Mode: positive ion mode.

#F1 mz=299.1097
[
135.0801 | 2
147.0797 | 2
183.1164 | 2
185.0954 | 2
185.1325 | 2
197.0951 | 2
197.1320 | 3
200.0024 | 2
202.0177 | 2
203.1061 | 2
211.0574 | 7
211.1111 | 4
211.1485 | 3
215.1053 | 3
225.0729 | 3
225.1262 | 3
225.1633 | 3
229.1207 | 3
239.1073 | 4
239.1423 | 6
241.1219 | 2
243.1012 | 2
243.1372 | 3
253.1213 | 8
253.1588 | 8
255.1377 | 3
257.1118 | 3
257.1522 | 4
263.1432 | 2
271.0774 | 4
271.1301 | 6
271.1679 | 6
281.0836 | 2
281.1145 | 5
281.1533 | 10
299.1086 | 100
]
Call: Likely calcium adduct ion: CaC12H23N2O2S+. (p = 0.62). RT = 6.1 min

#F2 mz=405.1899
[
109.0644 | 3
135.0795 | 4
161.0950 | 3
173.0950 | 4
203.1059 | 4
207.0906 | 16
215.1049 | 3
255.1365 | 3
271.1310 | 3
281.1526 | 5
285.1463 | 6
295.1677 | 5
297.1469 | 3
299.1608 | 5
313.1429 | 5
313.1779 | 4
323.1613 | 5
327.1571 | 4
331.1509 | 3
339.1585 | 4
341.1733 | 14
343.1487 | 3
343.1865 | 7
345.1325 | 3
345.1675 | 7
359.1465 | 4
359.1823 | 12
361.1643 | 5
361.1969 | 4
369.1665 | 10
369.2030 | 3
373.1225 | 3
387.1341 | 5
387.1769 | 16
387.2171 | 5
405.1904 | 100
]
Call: Likely formula C22H28O7 ([M+H]+, ion C22H29O7+). Class: Prenol lipids. (p = 0.93). RT = 6.1 min.
Peak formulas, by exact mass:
m/z 109.0644 C7H9O+
m/z 135.0795 C9H11O+
m/z 161.0950 C11H13O+
m/z 173.0950 C12H13O+
m/z 203.1059 C13H15O2+
m/z 215.1049 C14H15O2+
m/z 255.1365 C17H19O2+
m/z 271.1310 C17H19O3+
m/z 281.1526 C19H21O2+
m/z 285.1463 C18H21O3+
m/z 295.1677 C20H23O2+
m/z 297.1469 C19H21O3+
m/z 313.1429 C19H21O4+
m/z 313.1779 C20H25O3+
m/z 327.1571 C20H23O4+
m/z 339.1585 C21H23O4+
m/z 341.1733 C21H25O4+
m/z 345.1325 C19H21O6+
m/z 345.1675 C20H25O5+
m/z 359.1465 C20H23O6+
m/z 405.1904 C22H29O7+ precursor

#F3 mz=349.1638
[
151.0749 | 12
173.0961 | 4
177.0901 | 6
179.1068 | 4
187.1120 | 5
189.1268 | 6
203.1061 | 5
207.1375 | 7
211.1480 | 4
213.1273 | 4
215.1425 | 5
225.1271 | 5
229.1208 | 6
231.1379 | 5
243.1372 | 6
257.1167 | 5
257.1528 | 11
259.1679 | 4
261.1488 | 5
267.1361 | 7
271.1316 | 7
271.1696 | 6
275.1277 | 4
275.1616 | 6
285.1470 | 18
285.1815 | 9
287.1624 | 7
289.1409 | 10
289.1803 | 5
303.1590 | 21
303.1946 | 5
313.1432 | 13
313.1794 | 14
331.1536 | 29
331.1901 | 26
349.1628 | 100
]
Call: Likely formula C19H24O6 ([M+H]+, ion C19H25O6+). RT = 6.2 min

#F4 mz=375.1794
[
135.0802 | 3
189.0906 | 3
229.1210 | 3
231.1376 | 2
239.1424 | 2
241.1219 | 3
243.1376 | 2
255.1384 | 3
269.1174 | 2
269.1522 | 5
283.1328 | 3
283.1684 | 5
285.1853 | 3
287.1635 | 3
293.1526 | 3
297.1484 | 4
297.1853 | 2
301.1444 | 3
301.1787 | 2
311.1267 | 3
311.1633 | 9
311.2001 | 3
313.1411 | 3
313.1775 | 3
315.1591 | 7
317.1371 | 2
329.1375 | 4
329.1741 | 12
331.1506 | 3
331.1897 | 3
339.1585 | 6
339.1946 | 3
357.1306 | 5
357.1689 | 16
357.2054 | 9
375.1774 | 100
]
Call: Likely formula C21H26O6 ([M+H]+, ion C21H27O6+). (p = 0.74). RT = 6.2 min.
Peak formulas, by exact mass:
m/z 135.0802 C9H11O+
m/z 189.0906 C12H13O2+
m/z 229.1210 C15H17O2+
m/z 231.1376 C15H19O2+
m/z 239.1424 C17H19O+
m/z 241.1219 C16H17O2+
m/z 243.1376 C16H19O2+
m/z 269.1522 C18H21O2+
m/z 283.1684 C19H23O2+
m/z 287.1635 C18H23O3+
m/z 293.1526 C20H21O2+
m/z 301.1787 C19H25O3+
m/z 311.1267 C19H19O4+
m/z 311.1633 C20H23O3+
m/z 313.1411 C19H21O4+
m/z 313.1775 C20H25O3+
m/z 317.1371 C18H21O5+
m/z 329.1375 C19H21O5+
m/z 329.1741 C20H25O4+
m/z 331.1897 C20H27O4+
m/z 339.1585 C21H23O4+
m/z 357.1689 C21H25O5+
m/z 375.1774 C21H27O6+ precursor

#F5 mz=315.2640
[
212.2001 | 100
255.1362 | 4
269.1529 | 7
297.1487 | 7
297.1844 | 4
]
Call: [M+H]+ of C17H34N2O3, probably 2-[3-(decanoylamino)propyl-dimethylazaniumyl]acetate, CCCCCCCCCC(=O)NCCC[N+](C)(C)CC(=O)[O-]. (p = 0.72). RT = 6.2 min.
Candidates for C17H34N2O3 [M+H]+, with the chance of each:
2-[3-(decanoylamino)propyl-dimethylazaniumyl]acetate, CCCCCCCCCC(=O)NCCC[N+](C)(C)CC(=O)[O-]: 72%
not listed: 28%
Peak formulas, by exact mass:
m/z 212.2001 C13H26NO+

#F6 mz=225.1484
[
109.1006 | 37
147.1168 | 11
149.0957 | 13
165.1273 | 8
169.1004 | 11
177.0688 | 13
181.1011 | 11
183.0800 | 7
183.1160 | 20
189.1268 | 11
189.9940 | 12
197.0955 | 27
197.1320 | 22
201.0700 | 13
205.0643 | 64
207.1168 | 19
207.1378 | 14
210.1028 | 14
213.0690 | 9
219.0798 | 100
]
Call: Tentative composition C13H21O3+. Another ion of the same compound would help confirm this. RT = 6.2 min

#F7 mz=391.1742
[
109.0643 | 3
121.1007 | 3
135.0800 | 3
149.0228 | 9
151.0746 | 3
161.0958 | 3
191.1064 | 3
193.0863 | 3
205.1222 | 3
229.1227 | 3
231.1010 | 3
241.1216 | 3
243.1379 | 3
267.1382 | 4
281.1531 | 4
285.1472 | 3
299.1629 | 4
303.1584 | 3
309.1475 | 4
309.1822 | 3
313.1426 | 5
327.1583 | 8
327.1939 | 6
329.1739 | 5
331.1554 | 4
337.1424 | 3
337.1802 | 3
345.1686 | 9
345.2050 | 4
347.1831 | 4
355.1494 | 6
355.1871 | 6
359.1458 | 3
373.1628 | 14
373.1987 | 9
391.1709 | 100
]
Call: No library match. Formula: undetermined. Neutral losses: H2O to 373.1628, CH4O to 359.1458, CO2 to 347.1831, CH2O2 to 345.1686. Fragments with one fitting formula: 151.0746 C9H11O2+, 135.0800 C9H11O+, 121.1007 C9H13+, 109.0643 C7H9O+. RT = 6.3 min

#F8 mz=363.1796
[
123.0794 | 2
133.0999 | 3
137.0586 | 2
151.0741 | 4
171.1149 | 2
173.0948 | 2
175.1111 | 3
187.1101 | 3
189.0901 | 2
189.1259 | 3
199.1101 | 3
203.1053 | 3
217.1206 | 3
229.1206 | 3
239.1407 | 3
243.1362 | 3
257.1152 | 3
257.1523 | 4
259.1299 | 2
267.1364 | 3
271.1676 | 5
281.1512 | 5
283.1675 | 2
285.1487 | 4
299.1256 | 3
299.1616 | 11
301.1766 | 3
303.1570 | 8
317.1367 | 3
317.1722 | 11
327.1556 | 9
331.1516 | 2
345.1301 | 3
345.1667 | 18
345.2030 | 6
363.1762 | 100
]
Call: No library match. Formula: undetermined. Neutral losses: H2O to 345.1667, CH2O2 to 317.1722, C2H4O2 to 303.1570, CH2O2 + H2O to 299.1616. Fragments with one fitting formula: 123.0794 C8H11O+. RT = 6.4 min

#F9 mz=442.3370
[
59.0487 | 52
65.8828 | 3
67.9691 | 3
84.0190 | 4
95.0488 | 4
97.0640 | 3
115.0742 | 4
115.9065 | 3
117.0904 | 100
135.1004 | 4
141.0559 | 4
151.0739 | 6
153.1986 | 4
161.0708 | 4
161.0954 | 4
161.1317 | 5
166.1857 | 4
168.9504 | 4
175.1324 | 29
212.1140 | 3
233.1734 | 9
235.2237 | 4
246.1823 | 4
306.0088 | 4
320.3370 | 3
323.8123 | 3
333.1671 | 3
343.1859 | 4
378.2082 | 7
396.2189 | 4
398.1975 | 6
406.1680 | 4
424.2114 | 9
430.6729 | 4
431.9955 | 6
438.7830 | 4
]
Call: [M+NH4]+ of C21H44O8, probably PPG (7), CC(O)COC(C)COC(C)COC(C)COC(C)COC(C)COC(C)CO. Class: Organooxygen compounds. (p = 0.82). RT = 6.5 min.
Candidates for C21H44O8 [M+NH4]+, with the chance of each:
PPG (7), CC(O)COC(C)COC(C)COC(C)COC(C)COC(C)COC(C)CO: 82%
not listed: 18%
Peak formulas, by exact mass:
m/z 59.0487 C3H7O+
m/z 95.0488 C6H7O+
m/z 117.0904 C6H13O2+
m/z 135.1004 C6H15O3+
m/z 151.0739 C9H11O2+
m/z 161.1317 C12H17+
m/z 175.1324 C9H19O3+
m/z 233.1734 C12H25O4+

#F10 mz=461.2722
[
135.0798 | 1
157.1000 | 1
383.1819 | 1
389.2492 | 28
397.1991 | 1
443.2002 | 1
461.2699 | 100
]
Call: Likely formula C21H42O9 ([M+Na]+, ion C21H42NaO9+). A better scan would help confirm this. (p = 0.92). RT = 6.6 min.
Candidates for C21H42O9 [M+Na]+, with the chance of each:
CCCCCCOCCOCCOCCOCCOCCOCCOCCC(=O)O: 42%
CC(O)COC(C)COC(C)COC(C)COC(C)COC(C)COCCC(=O)O: 6%
not listed: 52%
Peak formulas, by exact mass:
m/z 135.0798 C9H11O+
m/z 389.2492 C18H38NaO7+
m/z 461.2699 C21H42NaO9+ precursor

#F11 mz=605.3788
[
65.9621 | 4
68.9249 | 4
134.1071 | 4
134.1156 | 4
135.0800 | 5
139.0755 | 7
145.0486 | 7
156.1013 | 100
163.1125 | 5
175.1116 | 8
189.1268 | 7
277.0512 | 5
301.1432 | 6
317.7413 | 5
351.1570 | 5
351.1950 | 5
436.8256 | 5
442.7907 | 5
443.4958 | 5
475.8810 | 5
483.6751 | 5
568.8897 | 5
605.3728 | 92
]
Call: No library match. Formula: undetermined. Fragments with one fitting formula: 156.1013 C8H14NO2+, 145.0486 C6H9O4+, 135.0800 C9H11O+. RT = 6.7 min

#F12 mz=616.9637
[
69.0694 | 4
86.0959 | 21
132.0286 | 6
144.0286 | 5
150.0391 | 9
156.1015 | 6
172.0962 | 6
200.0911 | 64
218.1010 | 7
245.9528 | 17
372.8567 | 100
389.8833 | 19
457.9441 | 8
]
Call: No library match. Formula: undetermined. Fragments with one fitting formula: 172.0962 C8H14NO3+, 156.1015 C8H14NO2+, 144.0286 C5H6NO4+, 86.0959 C5H12N+. Commonly read as 86.0959 (leucine or isoleucine immonium), though other structures fit. RT = 6.7 min

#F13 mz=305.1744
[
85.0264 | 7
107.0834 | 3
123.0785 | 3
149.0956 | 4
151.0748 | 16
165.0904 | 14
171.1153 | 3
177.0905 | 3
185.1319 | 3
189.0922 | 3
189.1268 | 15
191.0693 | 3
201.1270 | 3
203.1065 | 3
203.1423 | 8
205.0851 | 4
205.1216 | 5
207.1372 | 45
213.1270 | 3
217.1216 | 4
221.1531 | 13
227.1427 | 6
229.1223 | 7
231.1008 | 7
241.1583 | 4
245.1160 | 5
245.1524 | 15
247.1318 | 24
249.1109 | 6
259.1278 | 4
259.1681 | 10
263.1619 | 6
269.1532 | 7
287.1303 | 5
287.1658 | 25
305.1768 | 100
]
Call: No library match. Formula: undetermined. Neutral losses: 2 H2O to 269.1532, C2H2O to 263.1619, CH2O2 to 259.1681, C2H4O2 to 245.1524. Fragments with one fitting formula: 165.0904 C10H13O2+, 151.0748 C9H11O2+, 149.0956 C10H13O+. RT = 6.8 min

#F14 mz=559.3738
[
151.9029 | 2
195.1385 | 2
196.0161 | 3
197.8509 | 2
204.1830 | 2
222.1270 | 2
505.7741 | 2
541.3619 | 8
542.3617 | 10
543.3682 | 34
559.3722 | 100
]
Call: Tentative composition C32H51N2O6+. A better scan would help confirm this. RT = 6.8 min

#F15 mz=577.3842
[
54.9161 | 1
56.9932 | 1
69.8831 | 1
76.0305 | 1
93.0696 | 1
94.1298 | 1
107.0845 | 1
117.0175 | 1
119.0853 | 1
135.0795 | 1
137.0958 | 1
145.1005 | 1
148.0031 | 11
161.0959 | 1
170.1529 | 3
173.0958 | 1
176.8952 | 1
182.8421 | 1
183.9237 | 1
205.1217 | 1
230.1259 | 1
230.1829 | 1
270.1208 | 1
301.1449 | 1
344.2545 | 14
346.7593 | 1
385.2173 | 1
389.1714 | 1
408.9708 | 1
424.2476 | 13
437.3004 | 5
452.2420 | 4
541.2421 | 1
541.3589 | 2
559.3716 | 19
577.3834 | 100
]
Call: Tentative composition C32H53N2O7+. A better scan would help confirm this. (p = 0.81). RT = 6.8 min.
Peak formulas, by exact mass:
m/z 93.0696 C7H9+
m/z 107.0845 C8H11+
m/z 117.0175 C4H5O4+
m/z 135.0795 C9H11O+
m/z 137.0958 C9H13O+
m/z 161.0959 C11H13O+
m/z 170.1529 C10H20NO+
m/z 173.0958 C12H13O+
m/z 437.3004 C24H41N2O5+
m/z 559.3716 C32H51N2O6+
m/z 577.3834 C32H53N2O7+ precursor

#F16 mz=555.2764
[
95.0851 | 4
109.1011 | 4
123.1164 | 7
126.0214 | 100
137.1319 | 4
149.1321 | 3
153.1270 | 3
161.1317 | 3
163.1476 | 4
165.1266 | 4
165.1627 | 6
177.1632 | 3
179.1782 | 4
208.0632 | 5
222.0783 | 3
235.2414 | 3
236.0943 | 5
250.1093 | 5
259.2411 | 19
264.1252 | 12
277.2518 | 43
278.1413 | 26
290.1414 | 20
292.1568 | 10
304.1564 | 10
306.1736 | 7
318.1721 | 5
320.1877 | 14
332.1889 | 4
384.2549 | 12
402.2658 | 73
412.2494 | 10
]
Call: Likely formula C24H46N2O8S2 ([M+H]+, ion C24H47N2O8S2+). (p = 0.75). RT = 6.8 min.
Peak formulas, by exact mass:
m/z 109.1011 C8H13+
m/z 123.1164 C9H15+
m/z 126.0214 C2H8NO3S+
m/z 165.1627 C12H21+
m/z 208.0632 C7H14NO4S+
m/z 236.0943 C9H18NO4S+
m/z 250.1093 C10H20NO4S+
m/z 259.2411 C19H31+
m/z 264.1252 C11H22NO4S+
m/z 277.2518 C19H33O+
m/z 278.1413 C12H24NO4S+
m/z 290.1414 C13H24NO4S+
m/z 292.1568 C13H26NO4S+
m/z 304.1564 C14H26NO4S+
m/z 318.1721 C15H28NO4S+
m/z 320.1877 C15H30NO4S+
m/z 384.2549 C21H38NO3S+
m/z 402.2658 C21H40NO4S+
m/z 412.2494 C22H38NO4S+

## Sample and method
Source given for the study: environmental samples
Acquired on: LTQ Orbitrap Elite
Preparation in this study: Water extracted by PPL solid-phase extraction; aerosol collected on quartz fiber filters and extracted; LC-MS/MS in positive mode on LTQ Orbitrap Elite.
Extract: PPL solid-phase extraction
Material: seawater or river water
Site: Border Field
Setting: surf zone
Method: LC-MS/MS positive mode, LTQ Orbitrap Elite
Latitude and longitude as deposited: 32.54 N, 117.13 W
Study: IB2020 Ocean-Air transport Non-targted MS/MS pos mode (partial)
